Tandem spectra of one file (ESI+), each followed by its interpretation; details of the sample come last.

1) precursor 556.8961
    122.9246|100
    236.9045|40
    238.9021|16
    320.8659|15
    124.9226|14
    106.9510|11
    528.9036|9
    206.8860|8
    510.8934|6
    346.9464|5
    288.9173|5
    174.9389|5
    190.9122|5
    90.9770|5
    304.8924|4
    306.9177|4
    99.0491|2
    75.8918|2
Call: Reads as inorganic or metal-containing ion. Estimated probability 0.65. It comes off at 0.6 min.

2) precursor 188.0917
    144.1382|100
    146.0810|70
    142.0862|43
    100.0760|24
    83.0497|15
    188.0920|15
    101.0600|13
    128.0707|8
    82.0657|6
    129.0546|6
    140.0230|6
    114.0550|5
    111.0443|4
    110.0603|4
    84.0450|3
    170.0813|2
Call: C8H14NO4+; most likely C8H13NO4 as [M+H]+. No structure assigned. Estimated probability 0.89. It comes off at 0.7 min.
Peaks:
188.0920 C8H14NO4+ precursor
146.0810 C6H12NO3+ (loss of C2H2O)
142.0862 C7H12NO2+ (loss of CH2O2)
129.0546 C6H9O3+ (loss of C2H5NO)
128.0707 C6H10NO2+ (loss of C2H4O2)
114.0550 C5H8NO2+ (loss of C3H6O2)
111.0443 C6H7O2+ (loss of C2H7NO2)
101.0600 C5H9O2+ (loss of C3H5NO2)
100.0760 C5H10NO+ (loss of C3H4O3)
83.0497 C5H7O+ (loss of C3H7NO3)
82.0657 C5H8N+ (loss of C3H6O4)
Structure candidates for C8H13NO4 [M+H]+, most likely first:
8% 5-(acetamidomethyl)oxolane-2-carboxylic acid, CC(=O)NCC1CCC(C(=O)O)O1
4% 6-acetamido-2-oxohexanoic acid, CC(=O)NCCCCC(=O)C(=O)O
88% something else

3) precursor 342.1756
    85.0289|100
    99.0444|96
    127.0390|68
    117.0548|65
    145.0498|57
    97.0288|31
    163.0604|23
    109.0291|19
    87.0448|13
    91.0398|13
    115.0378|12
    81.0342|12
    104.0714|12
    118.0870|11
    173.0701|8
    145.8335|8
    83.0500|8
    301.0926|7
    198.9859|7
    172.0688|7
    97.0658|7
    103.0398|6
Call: C13H28NO9+; most likely C13H24O9 as [M+NH4]+. No structure assigned. Estimated probability 0.88. It comes off at 0.7 min.
Peaks:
163.0604 C6H11O5+ (loss of C7H17NO4)
145.0498 C6H9O4+ (loss of C7H19NO5)
127.0390 C6H7O3+
117.0548 C5H9O3+
109.0291 C6H5O2+
103.0398 C4H7O3+
99.0444 C5H7O2+
97.0658 C6H9O+
97.0288 C5H5O2+
91.0398 C3H7O3+
87.0448 C4H7O2+
85.0289 C4H5O2+
83.0500 C5H7O+
81.0342 C5H5O+

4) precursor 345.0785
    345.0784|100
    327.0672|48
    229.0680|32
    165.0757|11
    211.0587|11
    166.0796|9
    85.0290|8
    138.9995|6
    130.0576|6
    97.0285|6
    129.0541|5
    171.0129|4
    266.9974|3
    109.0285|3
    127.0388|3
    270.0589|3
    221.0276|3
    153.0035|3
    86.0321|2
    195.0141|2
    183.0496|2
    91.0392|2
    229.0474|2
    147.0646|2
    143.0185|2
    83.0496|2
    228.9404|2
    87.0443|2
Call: Tentative composition C12H18NaO10+. This ion alone may not settle the call. Estimated probability 0.65. It comes off at 0.7 min.
Peaks:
345.0784 C12H18NaO10+ precursor
229.0680 C8H14NaO6+ (loss of C4H4O4)
221.0276 C5H10NaO8+ (loss of C7H8O2)
211.0587 C8H12NaO5+ (loss of C4H6O5)
195.0141 C5H7O8+ (loss of C7H11NaO2)
183.0496 C5H11O7+ (loss of C7H7NaO3)
171.0129 C3H7O8+ (loss of C9H11NaO2)
165.0757 C6H13O5+ (loss of C6H5NaO5)
153.0035 C3H5O7+ (loss of C9H13NaO3)
147.0646 C6H11O4+ (loss of C6H7NaO6)
143.0185 C2H7O7+
138.9995 C4H4NaO4+
129.0541 C6H9O3+
127.0388 C6H7O3+
109.0285 C6H5O2+
97.0285 C5H5O2+
91.0392 C3H7O3+
87.0443 C4H7O2+
85.0290 C4H5O2+
83.0496 C5H7O+

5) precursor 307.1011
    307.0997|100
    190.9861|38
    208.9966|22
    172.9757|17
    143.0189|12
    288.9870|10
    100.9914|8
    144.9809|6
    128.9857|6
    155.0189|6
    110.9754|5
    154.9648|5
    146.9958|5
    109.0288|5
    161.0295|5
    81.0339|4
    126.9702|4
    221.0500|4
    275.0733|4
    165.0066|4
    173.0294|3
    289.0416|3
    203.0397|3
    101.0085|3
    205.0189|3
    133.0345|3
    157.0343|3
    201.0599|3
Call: Fragments with one fitting formula: 109.0288 C6H5O2+, 81.0339 C5H5O+. No confident formula. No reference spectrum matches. It comes off at 0.7 min.

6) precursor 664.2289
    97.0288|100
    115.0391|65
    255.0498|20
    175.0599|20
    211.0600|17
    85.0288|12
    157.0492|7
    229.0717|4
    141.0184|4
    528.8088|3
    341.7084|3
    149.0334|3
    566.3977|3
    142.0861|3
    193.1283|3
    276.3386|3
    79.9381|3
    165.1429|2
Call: Ranked ion formulas (unconfirmed): C24H42NO20+ (score 0.87, explains 76%). If C24H42NO20+: main product ions: 255.0498 C11H11O7+, 211.0600 C10H11O5+, 175.0599 C7H11O5+, 157.0492 C7H9O4+, 115.0391 C5H7O3+, 97.0288 C5H5O2+, 85.0288 C4H5O2+. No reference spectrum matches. It comes off at 0.9 min.

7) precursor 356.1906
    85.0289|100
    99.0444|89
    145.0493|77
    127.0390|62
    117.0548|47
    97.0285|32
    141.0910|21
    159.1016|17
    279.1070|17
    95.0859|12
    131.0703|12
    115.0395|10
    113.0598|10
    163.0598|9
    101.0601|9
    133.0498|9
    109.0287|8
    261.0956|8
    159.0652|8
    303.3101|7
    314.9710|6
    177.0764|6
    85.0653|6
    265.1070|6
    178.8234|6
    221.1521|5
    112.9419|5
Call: Tentative composition C14H30NO9+. Estimated probability 0.53. It comes off at 1.0 min.
Peaks:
279.1070 C11H19O8+ (loss of C3H11NO)
177.0764 C7H13O5+ (loss of C7H17NO4)
163.0598 C6H11O5+ (loss of C8H19NO4)
159.1016 C8H15O3+ (loss of C6H15NO6)
159.0652 C7H11O4+ (loss of C7H19NO5)
145.0493 C6H9O4+
141.0910 C8H13O2+
133.0498 C5H9O4+
131.0703 C6H11O3+
127.0390 C6H7O3+
117.0548 C5H9O3+
115.0395 C5H7O3+
113.0598 C6H9O2+
109.0287 C6H5O2+
101.0601 C5H9O2+
99.0444 C5H7O2+
97.0285 C5H5O2+
95.0859 C7H11+
85.0653 C5H9O+
85.0289 C4H5O2+
Structure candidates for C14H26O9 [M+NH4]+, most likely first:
14% CC1OC(CO)C(O)C(OC2OC(CO)C(O)C(O)C2O)C1C
4% CC1OC(COC2OC(CO)C(O)C(O)C2O)C(O)C(O)C1C
82% something else

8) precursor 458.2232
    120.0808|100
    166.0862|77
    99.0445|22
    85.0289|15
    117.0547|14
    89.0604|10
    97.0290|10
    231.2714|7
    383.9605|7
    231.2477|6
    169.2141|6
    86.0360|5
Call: Ranked ion formulas (unconfirmed): C18H36NO12+ (score 0.72, explains 73%). The first would be C18H32O12 as [M+NH4]+. If C18H36NO12+: main product ions: 166.0862 C9H12NO2+, 117.0547 C5H9O3+, 99.0445 C5H7O2+, 97.0290 C5H5O2+, 89.0604 C4H9O2+, 85.0289 C4H5O2+. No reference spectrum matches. It comes off at 1.1 min.

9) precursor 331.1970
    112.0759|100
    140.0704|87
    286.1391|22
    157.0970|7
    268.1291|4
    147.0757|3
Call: Tentative composition C14H27N4O5+. This scan alone may not settle the call. Estimated probability 0.57. It comes off at 1.1 min.
Peaks:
286.1391 C12H20N3O5+ (loss of C2H7N)
268.1291 C12H18N3O4+ (loss of C2H9NO)
157.0970 C7H13N2O2+ (loss of C7H14N2O3)
140.0704 C7H10NO2+ (loss of C7H17N3O3)
112.0759 C6H10NO+
Structure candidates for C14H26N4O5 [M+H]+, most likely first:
9% Leu-Gln-Ala, CC(C)CC(N)C(=O)NC(CCC(N)=O)C(=O)NC(C)C(=O)O
7% Ile-Gln-Ala, CCC(C)C(N)C(=O)NC(CCC(N)=O)C(=O)NC(C)C(=O)O
84% something else

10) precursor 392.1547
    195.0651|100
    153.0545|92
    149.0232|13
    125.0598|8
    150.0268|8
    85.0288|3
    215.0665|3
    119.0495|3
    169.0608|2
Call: [M+NH4]+ of C16H22O10; a weak lead is COc1cc(C(O)CC(=O)O)ccc1OC1OC(CO)C(O)C(O)C1O or something close to it. Likely class: Organooxygen compounds. Estimated probability 0.50. It comes off at 1.1 min.
Peaks:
195.0651 C10H11O4+ (loss of C6H15NO6)
153.0545 C8H9O3+
149.0232 C8H5O3+
125.0598 C7H9O2+
Structure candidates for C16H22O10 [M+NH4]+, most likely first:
21% COc1cc(C(O)CC(=O)O)ccc1OC1OC(CO)C(O)C(O)C1O
79% something else

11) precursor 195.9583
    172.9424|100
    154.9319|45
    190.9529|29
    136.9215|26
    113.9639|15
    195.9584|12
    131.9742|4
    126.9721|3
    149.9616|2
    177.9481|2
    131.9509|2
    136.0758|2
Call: Reads as inorganic or metal-containing ion. Estimated probability 0.80. It comes off at 1.2 min.

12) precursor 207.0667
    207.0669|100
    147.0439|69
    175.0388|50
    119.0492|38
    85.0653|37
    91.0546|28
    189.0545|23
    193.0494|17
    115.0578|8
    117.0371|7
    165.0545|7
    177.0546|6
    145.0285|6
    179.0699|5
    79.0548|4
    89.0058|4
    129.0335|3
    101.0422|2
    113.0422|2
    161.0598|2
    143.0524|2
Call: Fragments with one fitting formula: 91.0546 C7H7+, 85.0653 C5H9O+, 79.0548 C6H7+. Possible markers: 91.0546 (benzyl or tropylium). No confident formula. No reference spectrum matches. It comes off at 1.3 min.

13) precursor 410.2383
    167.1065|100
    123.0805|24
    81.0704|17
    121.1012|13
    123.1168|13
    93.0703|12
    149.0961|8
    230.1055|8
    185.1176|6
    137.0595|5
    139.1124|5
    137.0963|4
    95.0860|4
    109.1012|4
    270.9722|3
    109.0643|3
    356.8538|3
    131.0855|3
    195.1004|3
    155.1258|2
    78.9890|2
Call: Ranked ion formulas (unconfirmed): C18H36NO9+ (score 0.77, explains 84%). The first would be C18H32O9 as [M+NH4]+. If C18H36NO9+: peaks explained: 185.1176 C10H17O3+, 167.1065 C10H15O2+, 149.0961 C10H13O+, 139.1124 C9H15O+, 137.0963 C9H13O+, 137.0595 C8H9O2+, 123.1168 C9H15+, 123.0805 C8H11O+, 121.1012 C9H13+, 95.0860 C7H11+, 93.0703 C7H9+, 81.0704 C6H9+. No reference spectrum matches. It comes off at 1.3 min.

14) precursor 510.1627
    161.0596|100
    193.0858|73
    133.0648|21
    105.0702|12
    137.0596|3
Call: Ranked ion formulas (unconfirmed): C20H32NO12S+ (score 0.89, explains 100%). If C20H32NO12S+: fragment formulas: 193.0858 C11H13O3+, 161.0596 C10H9O2+, 133.0648 C9H9O+, 105.0702 C8H9+. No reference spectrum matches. It comes off at 2.7 min.

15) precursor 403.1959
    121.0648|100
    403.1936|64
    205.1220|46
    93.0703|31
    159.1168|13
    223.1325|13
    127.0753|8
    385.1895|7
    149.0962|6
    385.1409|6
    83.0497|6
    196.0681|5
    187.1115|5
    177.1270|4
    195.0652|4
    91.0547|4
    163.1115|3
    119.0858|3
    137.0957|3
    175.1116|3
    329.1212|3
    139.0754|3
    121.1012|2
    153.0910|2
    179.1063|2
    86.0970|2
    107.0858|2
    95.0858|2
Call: Losses from the precursor: C6H12O6 to 223.1325. Ranked ion formulas (unconfirmed): C19H31O9+ (score 0.88, explains 85%). The first would be C19H30O9 as [M+H]+. If C19H31O9+: peaks explained: 223.1325 C13H19O3+, 205.1220 C13H17O2+, 187.1115 C13H15O+, 159.1168 C12H15+, 149.0962 C10H13O+, 127.0753 C7H11O2+, 121.0648 C8H9O+, 93.0703 C7H9+, 83.0497 C5H7O+. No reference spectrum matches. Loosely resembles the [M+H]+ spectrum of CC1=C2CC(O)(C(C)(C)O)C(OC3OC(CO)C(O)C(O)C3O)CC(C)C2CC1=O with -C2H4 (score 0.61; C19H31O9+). It comes off at 2.7 min.

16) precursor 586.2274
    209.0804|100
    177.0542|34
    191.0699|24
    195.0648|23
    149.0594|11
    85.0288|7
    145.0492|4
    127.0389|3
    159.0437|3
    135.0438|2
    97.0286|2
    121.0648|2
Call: Ranked ion formulas (unconfirmed): C30H36NO11+ (score 0.81, explains 100%). If C30H36NO11+: main product ions: 209.0804 C11H13O4+, 195.0648 C10H11O4+, 191.0699 C11H11O3+, 177.0542 C10H9O3+, 149.0594 C9H9O2+, 85.0288 C4H5O2+. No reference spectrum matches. It comes off at 2.7 min.

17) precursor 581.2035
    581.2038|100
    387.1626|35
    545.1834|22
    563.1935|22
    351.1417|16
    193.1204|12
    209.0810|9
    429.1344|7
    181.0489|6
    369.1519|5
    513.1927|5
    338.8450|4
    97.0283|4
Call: Tentative composition C28H35O13+. What was isolated is the M+2 isotope of that ion. It comes off at 2.9 min.

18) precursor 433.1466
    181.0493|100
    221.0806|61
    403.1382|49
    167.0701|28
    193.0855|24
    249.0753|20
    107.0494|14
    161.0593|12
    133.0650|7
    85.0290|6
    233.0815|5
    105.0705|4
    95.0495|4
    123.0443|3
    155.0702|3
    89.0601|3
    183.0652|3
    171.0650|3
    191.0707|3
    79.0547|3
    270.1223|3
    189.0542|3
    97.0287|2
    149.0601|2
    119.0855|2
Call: C22H25O9+; most likely C22H24O9 as [M+H]+. No structure assigned. Estimated probability 0.85. It comes off at 2.9 min.
Peaks:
403.1382 C21H23O8+ (loss of CH2O)
249.0753 C13H13O5+ (loss of C9H12O4)
233.0815 C13H13O4+
221.0806 C12H13O4+
193.0855 C11H13O3+
181.0493 C9H9O4+
167.0701 C9H11O3+
161.0593 C10H9O2+
133.0650 C9H9O+
107.0494 C7H7O+
105.0705 C8H9+
85.0290 C4H5O2+
Structure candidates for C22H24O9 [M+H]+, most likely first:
18% C=C(C(=O)c1cc(OC)c(O)c(OC)c1)C(CO)C(=O)c1cc(OC)c(O)c(OC)c1
9% COc1cc(C2OC(=O)C3C(c4cc(OC)c(O)c(OC)c4)OCC23)cc(OC)c1O (in silico)
73% something else

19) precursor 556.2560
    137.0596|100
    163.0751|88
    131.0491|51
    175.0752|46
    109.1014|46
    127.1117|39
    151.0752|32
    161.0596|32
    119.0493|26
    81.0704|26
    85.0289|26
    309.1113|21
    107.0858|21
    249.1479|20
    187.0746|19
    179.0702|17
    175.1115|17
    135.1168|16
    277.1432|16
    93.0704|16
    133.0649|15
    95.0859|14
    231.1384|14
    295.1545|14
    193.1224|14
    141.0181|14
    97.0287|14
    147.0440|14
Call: Fragments with one fitting formula: 135.1168 C10H15+, 127.1117 C8H15O+, 109.1014 C8H13+, 107.0858 C8H11+, 97.0287 C5H5O2+, 95.0859 C7H11+, 93.0704 C7H9+, 85.0289 C4H5O2+, 81.0704 C6H9+. No confident formula. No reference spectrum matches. It comes off at 3.1 min.

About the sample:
Sample origin: Stachytarpheta cayennensis
Mass spectrometer: Q Exactive
Material: plant
Method: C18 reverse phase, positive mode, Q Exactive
Latitude and longitude as deposited: 21.59 N, 157.96 W
Extract: methanol-water (4:1)
Dataset: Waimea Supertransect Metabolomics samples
